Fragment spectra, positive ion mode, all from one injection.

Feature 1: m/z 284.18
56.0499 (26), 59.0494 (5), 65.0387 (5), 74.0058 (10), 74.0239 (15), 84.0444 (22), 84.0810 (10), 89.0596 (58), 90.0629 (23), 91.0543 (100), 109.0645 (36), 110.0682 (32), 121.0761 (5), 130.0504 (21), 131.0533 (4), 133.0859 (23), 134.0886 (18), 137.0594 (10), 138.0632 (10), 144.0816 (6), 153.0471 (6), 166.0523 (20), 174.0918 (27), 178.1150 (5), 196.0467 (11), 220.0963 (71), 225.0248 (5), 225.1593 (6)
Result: Low-mass fragments fit 133.0859 C6H13O3+, 109.0645 C7H9O+, 91.0543 C7H7+, 89.0596 C4H9O2+, 84.0810 C5H10N+, 84.0444 C4H6NO+, 74.0239 C2H4NO2+, 59.0494 C3H7O+, 56.0499 C3H6N+. Possible markers: 133.0859 (polyethylene glycol unit), 91.0543 (benzyl or tropylium), 89.0596 (polyethylene glycol unit). Retention 265 s.

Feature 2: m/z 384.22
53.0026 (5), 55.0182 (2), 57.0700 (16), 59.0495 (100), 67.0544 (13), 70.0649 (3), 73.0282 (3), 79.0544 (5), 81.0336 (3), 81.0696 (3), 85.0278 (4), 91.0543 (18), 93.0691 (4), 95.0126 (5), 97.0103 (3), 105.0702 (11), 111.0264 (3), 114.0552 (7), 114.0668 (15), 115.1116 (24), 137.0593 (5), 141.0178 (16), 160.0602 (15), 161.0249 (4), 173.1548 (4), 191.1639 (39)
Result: Low-mass fragments fit 160.0602 C6H10NO4+, 115.1116 C7H15O+, 114.0552 C5H8NO2+, 105.0702 C8H9+, 95.0126 C5H3O2+, 91.0543 C7H7+, 79.0544 C6H7+, 67.0544 C5H7+, 59.0495 C3H7O+, 57.0700 C4H9+. Possible markers: 91.0543 (benzyl or tropylium). Retention 251 s.

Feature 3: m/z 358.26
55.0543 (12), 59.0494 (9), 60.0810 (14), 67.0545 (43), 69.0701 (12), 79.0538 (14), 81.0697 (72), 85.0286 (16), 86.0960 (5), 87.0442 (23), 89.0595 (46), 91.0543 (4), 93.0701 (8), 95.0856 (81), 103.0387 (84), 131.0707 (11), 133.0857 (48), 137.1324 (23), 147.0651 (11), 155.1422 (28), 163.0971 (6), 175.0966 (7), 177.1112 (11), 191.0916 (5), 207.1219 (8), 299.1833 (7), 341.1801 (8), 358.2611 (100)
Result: Low-mass fragments fit 147.0651 C6H11O4+, 137.1324 C10H17+, 133.0857 C6H13O3+, 131.0707 C6H11O3+, 103.0387 C4H7O3+, 95.0856 C7H11+, 93.0701 C7H9+, 91.0543 C7H7+, 89.0595 C4H9O2+, 87.0442 C4H7O2+, 86.0960 C5H12N+, 85.0286 C4H5O2+, 81.0697 C6H9+, 79.0538 C6H7+, 69.0701 C5H9+, 67.0545 C5H7+, 60.0810 C3H10N+, 59.0494 C3H7O+, 55.0543 C4H7+. Possible markers: 133.0857 (polyethylene glycol unit), 89.0595 (polyethylene glycol unit), 85.0286 (the acylcarnitine marker). Retention 263 s.

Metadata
Sample origin: Homo sapiens
Acquired on: Q Exactive
Clinical group: resistant hypertension patients
Smoking: ExSmoker
Extract: chloroform/methanol/water (1:3:1)
Material: urine
Method: pHILIC, Q Exactive, positive mode MS/MS
Data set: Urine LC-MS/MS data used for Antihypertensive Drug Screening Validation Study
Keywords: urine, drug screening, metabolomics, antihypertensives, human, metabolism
